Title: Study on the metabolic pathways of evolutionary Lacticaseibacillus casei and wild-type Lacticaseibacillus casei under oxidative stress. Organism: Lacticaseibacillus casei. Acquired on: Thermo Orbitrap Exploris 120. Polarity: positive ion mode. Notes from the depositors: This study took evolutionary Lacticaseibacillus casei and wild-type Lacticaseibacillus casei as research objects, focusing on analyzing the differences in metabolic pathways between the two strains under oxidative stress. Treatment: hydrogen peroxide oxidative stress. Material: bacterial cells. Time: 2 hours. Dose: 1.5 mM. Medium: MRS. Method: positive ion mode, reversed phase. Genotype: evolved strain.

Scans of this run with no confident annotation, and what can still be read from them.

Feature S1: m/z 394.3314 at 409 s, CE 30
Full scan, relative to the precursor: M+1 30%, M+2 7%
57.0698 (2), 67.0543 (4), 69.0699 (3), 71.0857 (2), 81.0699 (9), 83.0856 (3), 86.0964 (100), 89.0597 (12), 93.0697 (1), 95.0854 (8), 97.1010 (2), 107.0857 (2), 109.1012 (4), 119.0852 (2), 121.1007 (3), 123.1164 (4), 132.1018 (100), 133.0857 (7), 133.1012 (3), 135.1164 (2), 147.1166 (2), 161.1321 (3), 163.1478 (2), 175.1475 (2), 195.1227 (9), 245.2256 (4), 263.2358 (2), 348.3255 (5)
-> A weak lead: FA 18:2 amide of leucine, C24H43NO3, [M+H]+. (p = 0.63).
Peak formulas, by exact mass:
- 348.3255 C23H42NO+
- 245.2256 C18H29+
- 132.1018 C6H14NO2+
- 109.1012 C8H13+
- 95.0854 C7H11+
- 86.0964 C5H12N+
- 81.0699 C6H9+
- 67.0543 C5H7+

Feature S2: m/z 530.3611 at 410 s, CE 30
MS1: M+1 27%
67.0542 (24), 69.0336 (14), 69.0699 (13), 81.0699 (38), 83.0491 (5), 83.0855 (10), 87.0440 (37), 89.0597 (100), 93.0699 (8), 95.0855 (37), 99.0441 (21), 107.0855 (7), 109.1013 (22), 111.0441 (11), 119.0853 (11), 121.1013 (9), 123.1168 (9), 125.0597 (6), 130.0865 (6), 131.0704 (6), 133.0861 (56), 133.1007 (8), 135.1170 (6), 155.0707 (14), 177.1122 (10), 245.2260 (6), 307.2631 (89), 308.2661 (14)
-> Reads as multiply charged ion. This ion alone may not settle the call. (p = 0.90)

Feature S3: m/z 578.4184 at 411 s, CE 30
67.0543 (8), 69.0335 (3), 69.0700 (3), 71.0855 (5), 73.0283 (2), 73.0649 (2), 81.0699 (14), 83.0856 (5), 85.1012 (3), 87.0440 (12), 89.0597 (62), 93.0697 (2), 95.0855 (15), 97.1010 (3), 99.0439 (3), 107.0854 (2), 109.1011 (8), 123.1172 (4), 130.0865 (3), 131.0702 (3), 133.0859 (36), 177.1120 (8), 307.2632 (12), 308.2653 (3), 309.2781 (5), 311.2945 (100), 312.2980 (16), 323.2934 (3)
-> Ion formula probably C30H61NO7P+. This spectrum alone may not be enough to confirm it. (p = 0.53) The spectrum may be mixed.
Peak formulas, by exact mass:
- 311.2945 C20H39O2+
- 309.2781 C20H37O2+
- 307.2632 C20H35O2+
- 109.1011 C8H13+
- 95.0855 C7H11+
- 87.0440 C4H7O2+
- 83.0856 C6H11+
- 81.0699 C6H9+
- 71.0855 C5H11+
- 67.0543 C5H7+

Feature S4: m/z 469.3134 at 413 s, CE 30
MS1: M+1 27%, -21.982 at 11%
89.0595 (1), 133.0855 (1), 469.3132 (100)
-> Likely Tetraethylene glycol di(2-ethylhexanoate), CCCCC(CC)C(=O)OCCOCCOCCOCCOC(=O)C(CC)CCCC (C24H46O7, [M+Na]+). This ion alone may not settle the call. (p = 0.70)

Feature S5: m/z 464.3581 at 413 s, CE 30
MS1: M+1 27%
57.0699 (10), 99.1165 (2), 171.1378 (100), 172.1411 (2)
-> Likely Tetraethylene glycol di(2-ethylhexanoate), CCCCC(CC)C(=O)OCCOCCOCCOCCOC(=O)C(CC)CCCC (C24H46O7, [M+NH4]+). (p = 0.75).
Candidates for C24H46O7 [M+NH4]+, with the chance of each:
- Tetraethylene glycol di(2-ethylhexanoate), CCCCC(CC)C(=O)OCCOCCOCCOCCOC(=O)C(CC)CCCC, p=0.75
- none of these, p=0.25
Peak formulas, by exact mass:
- 171.1378 C10H19O2+ from *CCOC(=O)C(CC)CCCC
- 57.0699 C4H9+ from *CCCC

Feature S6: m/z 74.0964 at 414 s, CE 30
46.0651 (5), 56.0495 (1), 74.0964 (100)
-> The ion is C4H12N+. Likely class: Organonitrogen compounds. (p = 1.00) The spectrum may be mixed.
Peak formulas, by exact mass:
- 74.0964 C4H12N+ (precursor)
- 46.0651 C2H8N+

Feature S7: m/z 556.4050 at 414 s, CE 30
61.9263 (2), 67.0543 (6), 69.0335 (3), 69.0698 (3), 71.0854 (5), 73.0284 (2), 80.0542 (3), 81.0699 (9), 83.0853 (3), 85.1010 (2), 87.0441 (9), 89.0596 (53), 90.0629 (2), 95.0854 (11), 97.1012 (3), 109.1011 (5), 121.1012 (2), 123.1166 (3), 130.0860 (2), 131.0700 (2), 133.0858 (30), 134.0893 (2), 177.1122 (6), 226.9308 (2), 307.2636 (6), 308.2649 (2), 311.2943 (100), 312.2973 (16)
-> Ion formula probably C27H58NO10+. This spectrum alone may not be enough to confirm it. The spectrum may be mixed.

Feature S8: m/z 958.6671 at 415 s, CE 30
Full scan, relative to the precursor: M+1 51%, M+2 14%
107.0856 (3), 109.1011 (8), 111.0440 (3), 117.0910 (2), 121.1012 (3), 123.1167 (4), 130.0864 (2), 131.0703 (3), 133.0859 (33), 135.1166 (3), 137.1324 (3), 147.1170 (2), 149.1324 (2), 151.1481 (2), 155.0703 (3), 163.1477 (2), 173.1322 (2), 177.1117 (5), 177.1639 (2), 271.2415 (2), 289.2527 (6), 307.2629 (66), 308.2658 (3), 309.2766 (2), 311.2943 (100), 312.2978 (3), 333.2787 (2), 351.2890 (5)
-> [M+NH4]+ of C48H92O17; a weak lead is CCCCCCCCCCCCCCCCCC(=O)OCCOCCOCCOCCOCCOCCOCCOCCOCCOCCOCCOCCOC(=O)CCCCC(=O)O or something close to it. (p = 0.54).
Candidates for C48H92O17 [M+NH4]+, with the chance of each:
- CCCCCCCCCCCCCCCCCC(=O)OCCOCCOCCOCCOCCOCCOCCOCCOCCOCCOCCOCCOC(=O)CCCCC(=O)O, p=0.54
- none of these, p=0.46
Peak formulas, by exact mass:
- 351.2890 C22H39O3+
- 311.2943 C20H39O2+
- 307.2629 C20H35O2+
- 289.2527 C20H33O+
- 177.1117 C8H17O4+
- 133.0859 C6H13O3+
- 109.1011 C8H13+
